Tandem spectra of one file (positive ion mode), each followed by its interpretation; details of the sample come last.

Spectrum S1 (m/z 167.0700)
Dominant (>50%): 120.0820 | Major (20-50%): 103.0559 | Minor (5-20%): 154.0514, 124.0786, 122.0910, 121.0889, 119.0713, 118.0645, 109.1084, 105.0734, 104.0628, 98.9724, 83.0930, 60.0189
By mass alone: 118.0645 C8H8N+. No formula scored well. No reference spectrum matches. Retention 46 s.

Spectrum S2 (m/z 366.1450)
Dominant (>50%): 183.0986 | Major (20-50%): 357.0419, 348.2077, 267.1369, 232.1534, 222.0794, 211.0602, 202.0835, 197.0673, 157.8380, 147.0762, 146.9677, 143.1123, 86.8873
By mass alone: 147.0762 C5H11N2O3+. No formula scored well. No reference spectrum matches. Retention 100 s.

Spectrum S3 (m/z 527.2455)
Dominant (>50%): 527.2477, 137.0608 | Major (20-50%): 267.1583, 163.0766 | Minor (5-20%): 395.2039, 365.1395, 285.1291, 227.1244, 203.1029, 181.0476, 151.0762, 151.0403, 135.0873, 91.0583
Neutral losses: C5H8O4 to 395.2039. By mass alone: 151.0762 C9H11O2+. No formula scored well. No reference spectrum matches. Retention 198 s.

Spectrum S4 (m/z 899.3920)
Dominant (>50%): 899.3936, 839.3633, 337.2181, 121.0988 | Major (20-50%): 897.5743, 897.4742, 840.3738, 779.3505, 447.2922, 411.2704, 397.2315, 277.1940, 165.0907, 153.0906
No formula scored well. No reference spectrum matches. Retention 329 s.

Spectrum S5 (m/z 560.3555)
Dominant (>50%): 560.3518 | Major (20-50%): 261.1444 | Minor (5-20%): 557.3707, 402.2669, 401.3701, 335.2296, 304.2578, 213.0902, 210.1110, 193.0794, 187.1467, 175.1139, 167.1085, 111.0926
By mass alone: 111.0926 C6H11N2+. No formula scored well. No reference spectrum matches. Retention 417 s.

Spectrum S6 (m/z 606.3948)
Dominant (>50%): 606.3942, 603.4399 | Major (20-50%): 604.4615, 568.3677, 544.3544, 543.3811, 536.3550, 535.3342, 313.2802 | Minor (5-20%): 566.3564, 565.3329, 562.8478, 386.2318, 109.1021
By mass alone: 109.1021 C8H13+. No formula scored well. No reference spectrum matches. Retention 427 s.

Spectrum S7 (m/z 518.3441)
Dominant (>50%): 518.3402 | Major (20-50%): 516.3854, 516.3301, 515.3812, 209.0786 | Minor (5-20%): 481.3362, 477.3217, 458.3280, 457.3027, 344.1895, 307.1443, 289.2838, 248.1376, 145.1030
No formula scored well. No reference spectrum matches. Retention 432 s.

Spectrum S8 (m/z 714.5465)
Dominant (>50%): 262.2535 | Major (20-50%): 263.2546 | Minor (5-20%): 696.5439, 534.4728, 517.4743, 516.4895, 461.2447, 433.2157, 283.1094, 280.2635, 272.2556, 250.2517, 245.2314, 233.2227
A weak lead: HexCer 34:2;O3, C40H75NO9, [M+H]+. This scan alone may not settle the call. Confidence 0.68. Retention 484 s.
Assigned peaks: 250.2517: C17H32N+ | 262.2535: C18H32N+ | 280.2635: C18H34NO+ | 516.4895: C35H64O2+• | 517.4743: C38H61+ (C2H15NO9 lost) | 534.4728: C30H64NO6+ (C10H12O3 lost) | 696.5439: C40H74NO8+ (H2O lost)

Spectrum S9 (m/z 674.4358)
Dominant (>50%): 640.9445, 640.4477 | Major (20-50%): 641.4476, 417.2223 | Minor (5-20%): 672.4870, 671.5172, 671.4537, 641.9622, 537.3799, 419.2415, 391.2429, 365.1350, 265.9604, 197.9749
Neutral losses: H2S to 640.4477. No formula scored well. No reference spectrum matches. Retention 501 s.

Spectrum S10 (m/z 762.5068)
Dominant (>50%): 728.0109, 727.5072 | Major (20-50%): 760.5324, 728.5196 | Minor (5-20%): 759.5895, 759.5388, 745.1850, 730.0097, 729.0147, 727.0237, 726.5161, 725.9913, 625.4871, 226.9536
Best ion formula, uncertain: C43H73NO8P+. Some main peaks are unassigned, so the spectrum may be mixed. Retention 549 s.

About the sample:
Organism listed for the study: Homo sapiens
Acquired on: maXis
Preparation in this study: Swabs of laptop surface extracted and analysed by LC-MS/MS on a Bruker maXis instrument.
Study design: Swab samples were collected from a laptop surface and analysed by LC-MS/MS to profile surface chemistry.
Sample: setting: laptop surface; material: laptop surface swab
Title: laptop v3
